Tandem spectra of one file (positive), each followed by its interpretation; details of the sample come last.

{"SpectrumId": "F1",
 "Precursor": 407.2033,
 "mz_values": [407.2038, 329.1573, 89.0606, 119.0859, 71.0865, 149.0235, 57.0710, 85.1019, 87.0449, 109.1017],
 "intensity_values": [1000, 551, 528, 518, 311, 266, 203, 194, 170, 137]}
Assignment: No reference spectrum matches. Tentative formulas, best first: C20H32NaO7+, score 0.21; C17H31N2O9+, score 0.09. Mass differences fit C6H6 to 329.1573. Low-mass fragments fit 119.0859 C9H11+, 109.1017 C8H13+, 89.0606 C4H9O2+, 87.0449 C4H7O2+, 85.1019 C6H13+, 71.0865 C5H11+. Observed at 16.9 min.

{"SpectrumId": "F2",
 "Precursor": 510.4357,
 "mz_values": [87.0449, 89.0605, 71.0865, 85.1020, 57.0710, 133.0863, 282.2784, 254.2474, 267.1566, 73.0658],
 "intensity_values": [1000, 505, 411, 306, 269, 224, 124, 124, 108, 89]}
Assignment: [M+NH4]+ of C27H56O7; a weak lead is CCCCCCCCCCCCCCCOCCOCCOCCOCCOCCOCCO or something close to it. Observed at 16.9 min.
Assigned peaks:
- 254.2474 C16H32NO+
- 87.0449 C4H7O2+
- 85.1020 C6H13+
- 73.0658 C4H9O+
- 71.0865 C5H11+
- 57.0710 C4H9+
Candidates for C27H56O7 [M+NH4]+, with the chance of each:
- CCCCCCCCCCCCCCCOCCOCCOCCOCCOCCOCCO: 0.34
- CCCCCCCCCCCCOCC(C)OCC(C)OCC(C)OCCOCCOCCO: 0.08
- CCCCCCCCCCCCOCCOCCOCCOCCOCCOCCOC(C)C: 0.05
- something else: 0.53

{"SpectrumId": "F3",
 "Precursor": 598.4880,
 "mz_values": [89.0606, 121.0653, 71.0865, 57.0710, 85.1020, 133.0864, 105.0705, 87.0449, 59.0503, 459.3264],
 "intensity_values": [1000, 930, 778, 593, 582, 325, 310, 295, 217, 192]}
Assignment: [M+NH4]+ of C31H64O9; a weak lead is CCCCCCCCCCCCCCCOCCOCCOCCOCCOCCOCCOCCOCCO or something close to it. Likely class: Organooxygen compounds. Observed at 16.9 min.
Assigned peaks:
- 105.0705 C8H9+
- 87.0449 C4H7O2+
- 85.1020 C6H13+
- 71.0865 C5H11+
- 59.0503 C3H7O+
- 57.0710 C4H9+
Candidates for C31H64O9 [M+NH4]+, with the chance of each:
- CCCCCCCCCCCCOCC(C)OCC(C)OCC(C)OCCOCCOCCOCCOCCO: 0.20
- CCCCCCCCCCCCCCCOCCOCCOCCOCCOCCOCCOCCOCCO: 0.12
- CCCCCCCCCCCCCOCC(C)OCC(C)OCCOCCOCCOCCOCCOCCO: 0.06
- something else: 0.62

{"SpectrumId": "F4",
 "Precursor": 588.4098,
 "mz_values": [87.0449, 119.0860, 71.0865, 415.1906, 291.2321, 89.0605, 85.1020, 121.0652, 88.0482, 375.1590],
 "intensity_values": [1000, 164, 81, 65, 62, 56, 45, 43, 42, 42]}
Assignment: [M+NH4]+ of C31H54O9; best candidate, uncertain: CCCCCCCCCc1ccc(OCCOCCOCCOCCOCCOCCOCCOC(C)=O)cc1. Likely class: Phenol ethers. Observed at 16.9 min.
Assigned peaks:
- 291.2321 C19H31O2+
- 119.0860 C9H11+
- 87.0449 C4H7O2+
- 85.1020 C6H13+
- 71.0865 C5H11+
Candidates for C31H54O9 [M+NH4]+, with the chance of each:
- CCCCCCCCCc1ccc(OCCOCCOCCOCCOCCOCCOCCOC(C)=O)cc1: 0.66
- something else: 0.34

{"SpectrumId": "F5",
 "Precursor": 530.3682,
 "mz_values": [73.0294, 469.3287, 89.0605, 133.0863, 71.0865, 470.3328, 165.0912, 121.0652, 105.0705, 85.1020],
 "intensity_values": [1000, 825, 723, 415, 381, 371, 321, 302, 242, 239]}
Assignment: [M+NH4]+ of C28H48O8; best candidate, uncertain: CCCCCCCCCc1ccc(OCCOCCOCCOCCOCCOCCC(=O)O)cc1. Observed at 16.9 min.
Assigned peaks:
- 165.0912 C10H13O2+
- 105.0705 C8H9+
- 85.1020 C6H13+
- 73.0294 C3H5O2+
- 71.0865 C5H11+
Candidates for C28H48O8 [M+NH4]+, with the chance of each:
- CCCCCCCCCc1ccc(OCCOCCOCCOCCOCCOCCC(=O)O)cc1: 0.57
- CCCCCCCCCc1ccc(OCCOCCOCCOCCOCCOCC(=O)OC)cc1: 0.07
- something else: 0.36

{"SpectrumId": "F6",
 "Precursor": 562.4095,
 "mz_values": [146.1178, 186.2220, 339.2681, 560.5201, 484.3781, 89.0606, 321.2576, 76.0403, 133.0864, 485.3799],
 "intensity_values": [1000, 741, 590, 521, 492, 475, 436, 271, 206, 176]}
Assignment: Best ion formula, uncertain: C33H56NO6+. Observed at 16.9 min.
Assigned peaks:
- 484.3781 C31H50NO3+ (loss of C2H6O3)
- 339.2681 C24H35O+
- 186.2220 C12H28N+
- 146.1178 C7H16NO2+
- 76.0403 C2H6NO2+

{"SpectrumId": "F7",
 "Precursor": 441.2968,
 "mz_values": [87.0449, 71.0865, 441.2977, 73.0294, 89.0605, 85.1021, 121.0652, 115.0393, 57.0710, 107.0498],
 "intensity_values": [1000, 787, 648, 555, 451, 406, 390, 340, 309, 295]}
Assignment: [M+Na]+ of C26H42O4; a weak lead is Diisononyl phthalate, CC(C)CCCCCCOC(=O)c1ccccc1C(=O)OCCCCCCC(C)C or something close to it. This ion alone may not settle the call. Observed at 17.0 min.
Assigned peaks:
- 441.2977 C26H42NaO4+ precursor
- 115.0393 C5H7O3+
- 107.0498 C7H7O+
- 87.0449 C4H7O2+
- 85.1021 C6H13+
- 73.0294 C3H5O2+
- 71.0865 C5H11+
- 57.0710 C4H9+

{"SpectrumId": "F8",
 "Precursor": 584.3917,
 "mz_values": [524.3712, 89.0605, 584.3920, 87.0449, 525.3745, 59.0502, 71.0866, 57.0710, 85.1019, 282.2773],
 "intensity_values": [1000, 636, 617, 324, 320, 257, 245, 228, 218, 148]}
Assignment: Ion C33H55NNaO6+, likely [M+Na]+ of C33H55NO6; structure open. This ion alone may not settle the call. Observed at 17.0 min.
Assigned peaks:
- 584.3920 C33H55NNaO6+ precursor
- 524.3712 C31H51NNaO4+ (loss of C2H4O2)
- 87.0449 C4H7O2+
- 85.1019 C6H13+
- 71.0866 C5H11+
- 59.0502 C3H7O+
- 57.0710 C4H9+

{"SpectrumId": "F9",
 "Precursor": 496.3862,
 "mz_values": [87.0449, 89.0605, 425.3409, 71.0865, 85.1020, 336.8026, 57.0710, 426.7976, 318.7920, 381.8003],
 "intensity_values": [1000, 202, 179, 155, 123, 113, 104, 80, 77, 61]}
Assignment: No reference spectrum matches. Formula: undetermined. Low-mass fragments fit 89.0605 C4H9O2+, 87.0449 C4H7O2+, 85.1020 C6H13+, 71.0865 C5H11+. Observed at 17.0 min.

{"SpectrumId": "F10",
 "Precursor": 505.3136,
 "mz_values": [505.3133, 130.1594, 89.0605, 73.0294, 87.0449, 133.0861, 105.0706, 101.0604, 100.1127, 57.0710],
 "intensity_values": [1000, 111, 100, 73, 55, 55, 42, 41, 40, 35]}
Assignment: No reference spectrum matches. Formula: undetermined. Low-mass fragments fit 130.1594 C8H20N+, 105.0706 C8H9+, 101.0604 C5H9O2+, 100.1127 C6H14N+, 89.0605 C4H9O2+, 87.0449 C4H7O2+, 73.0294 C3H5O2+. Observed at 17.0 min.

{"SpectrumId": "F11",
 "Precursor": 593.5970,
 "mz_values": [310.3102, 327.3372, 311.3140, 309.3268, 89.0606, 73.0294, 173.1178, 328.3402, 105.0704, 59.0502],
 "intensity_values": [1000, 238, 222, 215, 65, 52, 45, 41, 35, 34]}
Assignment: Likely CCCCCCCCCCCCCCCCCC(=O)NCCNC(=O)CCCCCCCCCCCCCCCCC or a close isomer (C38H76N2O2, [M+H]+). Likely class: Fatty Acyls. Observed at 17.0 min.
Assigned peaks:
- 327.3372 C20H43N2O+
- 310.3102 C20H40NO+
- 309.3268 C20H41N2+
- 73.0294 C3H5O2+
Candidates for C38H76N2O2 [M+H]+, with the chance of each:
- CCCCCCCCCCCCCCCCCC(=O)NCCNC(=O)CCCCCCCCCCCCCCCCC: 0.74
- something else: 0.26

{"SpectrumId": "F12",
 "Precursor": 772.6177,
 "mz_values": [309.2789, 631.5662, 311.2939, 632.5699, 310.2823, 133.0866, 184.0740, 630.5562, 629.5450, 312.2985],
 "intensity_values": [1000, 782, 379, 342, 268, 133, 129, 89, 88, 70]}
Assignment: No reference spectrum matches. Formula: undetermined. Low-mass fragments fit 133.0866 C6H13O3+. Observed at 17.0 min.

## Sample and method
Organism or sample type: Fusarium fujikuroi
Instrument: Q Exactive
Medium: low-nitrogen ICI medium (6 mM NH4NO3)
Material: culture extract
Treatment: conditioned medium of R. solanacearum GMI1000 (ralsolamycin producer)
Dataset: Fusarium
Accession: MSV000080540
